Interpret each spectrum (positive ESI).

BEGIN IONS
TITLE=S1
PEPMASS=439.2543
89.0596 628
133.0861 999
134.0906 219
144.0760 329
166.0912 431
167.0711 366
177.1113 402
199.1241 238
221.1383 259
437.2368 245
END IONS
Fragments with one fitting formula: 144.0760 C5H10N3O2+, 133.0861 C6H13O3+, 89.0596 C4H9O2+. Possible markers: 133.0861 (polyethylene glycol unit), 89.0596 (polyethylene glycol unit). No formula scored well. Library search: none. It comes off at 2.5 min.

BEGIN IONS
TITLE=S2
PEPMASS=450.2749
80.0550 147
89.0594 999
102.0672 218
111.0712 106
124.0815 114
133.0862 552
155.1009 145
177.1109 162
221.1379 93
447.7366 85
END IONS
Fragments with one fitting formula: 133.0862 C6H13O3+, 89.0594 C4H9O2+. Possible markers: 133.0862 (polyethylene glycol unit), 89.0594 (polyethylene glycol unit). No formula scored well. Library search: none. It comes off at 2.5 min.

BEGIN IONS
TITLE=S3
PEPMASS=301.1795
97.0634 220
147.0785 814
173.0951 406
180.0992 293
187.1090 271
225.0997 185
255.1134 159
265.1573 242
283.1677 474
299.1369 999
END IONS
Ion formula C19H25O3+; adduct and structure open. Some main peaks are unassigned, so the spectrum may be mixed. It comes off at 2.6 min.

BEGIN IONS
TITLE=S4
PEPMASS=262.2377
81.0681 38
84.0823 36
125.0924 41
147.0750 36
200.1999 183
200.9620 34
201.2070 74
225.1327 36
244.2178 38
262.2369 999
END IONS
Best ion formula, uncertain: C14H32NO3+. A better scan would help confirm this. It comes off at 2.6 min.

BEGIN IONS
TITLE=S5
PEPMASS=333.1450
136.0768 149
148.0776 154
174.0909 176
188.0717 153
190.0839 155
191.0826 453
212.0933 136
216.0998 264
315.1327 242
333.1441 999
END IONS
Best ion formula, uncertain: C17H21N2O5+. A better scan would help confirm this. It comes off at 2.6 min.

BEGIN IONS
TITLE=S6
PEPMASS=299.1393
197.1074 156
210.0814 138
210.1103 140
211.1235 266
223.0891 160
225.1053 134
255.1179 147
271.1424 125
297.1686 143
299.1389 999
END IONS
Best ion formula, uncertain: C17H19N2O3+. It comes off at 2.6 min.

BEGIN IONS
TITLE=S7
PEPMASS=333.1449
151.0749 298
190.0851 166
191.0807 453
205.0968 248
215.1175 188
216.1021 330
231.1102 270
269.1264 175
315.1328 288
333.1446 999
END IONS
C17H21N2O5+; most likely C17H20N2O5 as [M+H]+. No structure assigned. A better scan would help confirm this. It comes off at 2.7 min.
Peak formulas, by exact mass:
- 151.0749: C9H11O2+
- 190.0851: C11H12NO2+
- 191.0807: C10H11N2O2+
- 205.0968: C11H13N2O2+
- 215.1175: C13H15N2O+
- 216.1021: C13H14NO2+
- 269.1264: C16H17N2O2+
- 315.1328: C17H19N2O4+
- 333.1446: C17H21N2O5+ (precursor)

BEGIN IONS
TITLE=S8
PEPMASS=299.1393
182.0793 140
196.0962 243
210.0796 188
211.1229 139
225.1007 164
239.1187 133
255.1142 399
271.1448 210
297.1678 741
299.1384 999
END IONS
Best ion formula, uncertain: C17H19N2O3+. It comes off at 2.7 min.

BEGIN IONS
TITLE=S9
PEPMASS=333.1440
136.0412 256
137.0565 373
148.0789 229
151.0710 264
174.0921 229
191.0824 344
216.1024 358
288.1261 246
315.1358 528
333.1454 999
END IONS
Best ion formula, uncertain: C17H21N2O5+. A better scan would help confirm this. It comes off at 2.7 min.

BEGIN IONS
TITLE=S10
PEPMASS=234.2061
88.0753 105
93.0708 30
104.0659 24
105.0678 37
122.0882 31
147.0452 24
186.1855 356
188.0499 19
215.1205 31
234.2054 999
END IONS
Ion formula C12H28NO3+; adduct and structure open. It comes off at 2.7 min.
Peak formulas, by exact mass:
- 88.0753: C4H10NO+
- 186.1855: C11H24NO+
- 234.2054: C12H28NO3+ (precursor)
Candidates, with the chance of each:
- 12-Hydroxy lauric acid, O=C(O)CCCCCCCCCCCO as [M+NH4]+ (0.23)
- N,N-bis(2-hydroxyethyl)octan-1-amine oxide, CCCCCCCC[N+]([O-])(CCO)CCO as [M+H]+ (0.08)
- something else (0.69)

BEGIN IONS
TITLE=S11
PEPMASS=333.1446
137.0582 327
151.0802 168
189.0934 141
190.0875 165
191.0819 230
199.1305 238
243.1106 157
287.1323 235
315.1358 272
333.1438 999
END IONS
Best ion formula, uncertain: C17H21N2O5+. A better scan would help confirm this. It comes off at 2.7 min.

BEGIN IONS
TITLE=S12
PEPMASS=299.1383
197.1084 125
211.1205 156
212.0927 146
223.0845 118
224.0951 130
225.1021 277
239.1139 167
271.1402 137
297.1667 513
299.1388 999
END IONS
Best ion formula, uncertain: C17H19N2O3+. It comes off at 2.7 min.

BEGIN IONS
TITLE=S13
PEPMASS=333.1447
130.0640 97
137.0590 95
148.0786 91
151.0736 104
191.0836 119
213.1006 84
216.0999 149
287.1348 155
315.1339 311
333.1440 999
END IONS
Best ion formula, uncertain: C17H21N2O5+. It comes off at 2.7 min.

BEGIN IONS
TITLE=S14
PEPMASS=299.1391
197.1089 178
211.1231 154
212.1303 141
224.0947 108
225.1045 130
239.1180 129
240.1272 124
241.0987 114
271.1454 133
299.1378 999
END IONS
Ion formula C17H19N2O3+; adduct and structure open. It comes off at 2.7 min.

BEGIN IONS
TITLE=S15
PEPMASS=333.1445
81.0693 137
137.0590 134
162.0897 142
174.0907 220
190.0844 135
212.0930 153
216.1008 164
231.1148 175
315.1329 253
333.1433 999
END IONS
Best ion formula, uncertain: C17H21N2O5+. A better scan would help confirm this. It comes off at 2.7 min.

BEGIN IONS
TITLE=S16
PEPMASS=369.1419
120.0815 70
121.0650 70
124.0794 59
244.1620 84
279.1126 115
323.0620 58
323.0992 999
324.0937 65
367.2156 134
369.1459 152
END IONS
C18H22N2NaO5+; most likely C18H22N2O5 as [M+Na]+. No structure assigned. This ion alone may not settle the call. It comes off at 2.7 min.
Peak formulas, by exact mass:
- 120.0815: C8H10N+
- 121.0650: C8H9O+
- 279.1126: C17H15N2O2+
- 323.0992: C16H16N2NaO4+

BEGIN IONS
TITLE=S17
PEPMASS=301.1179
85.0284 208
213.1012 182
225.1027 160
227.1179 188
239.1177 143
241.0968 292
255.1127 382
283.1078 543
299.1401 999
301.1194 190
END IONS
C16H17N2O4+; most likely C16H16N2O4 as [M+H]+. No structure assigned. It comes off at 2.7 min.
Peak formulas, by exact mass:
- 85.0284: C4H5O2+
- 213.1012: C13H13N2O+
- 225.1027: C14H13N2O+
- 227.1179: C14H15N2O+
- 239.1177: C15H15N2O+
- 241.0968: C14H13N2O2+
- 255.1127: C15H15N2O2+
- 283.1078: C16H15N2O3+
- 301.1194: C16H17N2O4+ (precursor)

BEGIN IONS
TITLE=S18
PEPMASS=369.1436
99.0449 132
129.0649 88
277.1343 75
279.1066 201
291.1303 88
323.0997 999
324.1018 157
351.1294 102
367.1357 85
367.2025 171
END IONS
Fragments with one fitting formula: 129.0649 C5H9N2O2+. No formula scored well. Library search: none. It comes off at 2.8 min.

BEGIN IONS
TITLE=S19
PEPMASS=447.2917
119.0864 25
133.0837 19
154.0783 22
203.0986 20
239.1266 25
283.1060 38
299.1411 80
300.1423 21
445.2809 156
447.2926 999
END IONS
Best ion formula, uncertain: C21H44NaO8+. This ion alone may not settle the call. It comes off at 2.8 min.

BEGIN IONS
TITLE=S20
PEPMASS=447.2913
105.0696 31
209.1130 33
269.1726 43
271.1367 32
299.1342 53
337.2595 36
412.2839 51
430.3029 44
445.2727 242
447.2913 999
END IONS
Fragments with one fitting formula: 105.0696 C8H9+. No formula scored well. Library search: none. It comes off at 2.8 min.

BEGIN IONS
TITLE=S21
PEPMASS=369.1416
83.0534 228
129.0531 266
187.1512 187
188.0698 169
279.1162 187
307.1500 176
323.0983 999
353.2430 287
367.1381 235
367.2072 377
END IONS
Ion formula C18H22N2NaO5+; adduct and structure open. This ion alone may not settle the call. It comes off at 2.8 min.

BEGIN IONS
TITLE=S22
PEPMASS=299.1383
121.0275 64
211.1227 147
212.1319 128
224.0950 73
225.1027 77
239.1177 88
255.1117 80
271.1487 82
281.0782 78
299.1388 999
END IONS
C17H19N2O3+; most likely C17H18N2O3 as [M+H]+. No structure assigned. It comes off at 2.8 min.

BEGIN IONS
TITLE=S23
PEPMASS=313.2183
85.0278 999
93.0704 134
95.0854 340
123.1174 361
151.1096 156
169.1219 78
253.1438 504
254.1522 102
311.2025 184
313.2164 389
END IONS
Fragments with one fitting formula: 169.1219 C10H17O2+, 123.1174 C9H15+, 95.0854 C7H11+, 93.0704 C7H9+, 85.0278 C4H5O2+. No formula scored well. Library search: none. It comes off at 2.8 min.

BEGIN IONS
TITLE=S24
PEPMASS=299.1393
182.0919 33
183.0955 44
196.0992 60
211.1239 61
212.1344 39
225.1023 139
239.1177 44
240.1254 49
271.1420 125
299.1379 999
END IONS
Best ion formula, uncertain: C17H19N2O3+. It comes off at 2.8 min.
Peak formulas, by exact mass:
- 196.0992: C13H12N2+•
- 225.1023: C14H13N2O+
- 239.1177: C15H15N2O+
- 240.1254: C15H16N2O+•
- 271.1420: C16H19N2O2+
- 299.1379: C17H19N2O3+ (precursor)

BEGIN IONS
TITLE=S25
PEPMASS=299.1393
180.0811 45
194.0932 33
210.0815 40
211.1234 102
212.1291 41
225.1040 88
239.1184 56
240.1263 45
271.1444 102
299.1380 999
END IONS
C17H19N2O3+; most likely C17H18N2O3 as [M+H]+. No structure assigned. It comes off at 2.8 min.

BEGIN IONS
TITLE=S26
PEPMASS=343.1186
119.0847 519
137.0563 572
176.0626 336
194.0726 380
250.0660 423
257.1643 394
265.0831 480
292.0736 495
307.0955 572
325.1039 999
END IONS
Best ion formula, uncertain: C19H19O6+. A better scan would help confirm this. It comes off at 2.8 min.

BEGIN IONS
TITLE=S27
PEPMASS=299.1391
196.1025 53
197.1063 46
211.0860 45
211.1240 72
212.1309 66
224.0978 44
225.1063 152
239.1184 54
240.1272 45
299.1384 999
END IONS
Best ion formula, uncertain: C17H19N2O3+. It comes off at 2.8 min.

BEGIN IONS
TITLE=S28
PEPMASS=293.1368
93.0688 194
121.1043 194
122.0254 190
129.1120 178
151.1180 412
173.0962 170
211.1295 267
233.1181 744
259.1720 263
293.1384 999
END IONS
No formula scored well. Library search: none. It comes off at 2.9 min.

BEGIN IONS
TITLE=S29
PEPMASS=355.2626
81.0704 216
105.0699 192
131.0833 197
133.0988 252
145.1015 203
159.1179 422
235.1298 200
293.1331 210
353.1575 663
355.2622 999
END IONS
Best ion formula, uncertain: C24H35O2+. It comes off at 2.9 min.

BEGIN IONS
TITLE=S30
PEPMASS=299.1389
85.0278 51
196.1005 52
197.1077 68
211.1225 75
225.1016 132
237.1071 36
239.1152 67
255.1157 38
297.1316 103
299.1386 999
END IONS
C17H19N2O3+; most likely C17H18N2O3 as [M+H]+. No structure assigned. It comes off at 2.9 min.

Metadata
Organism or sample type: Homo sapiens
Mass spectrometer: maXis
Run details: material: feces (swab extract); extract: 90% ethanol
Study: AMG 500 09202016
Keywords: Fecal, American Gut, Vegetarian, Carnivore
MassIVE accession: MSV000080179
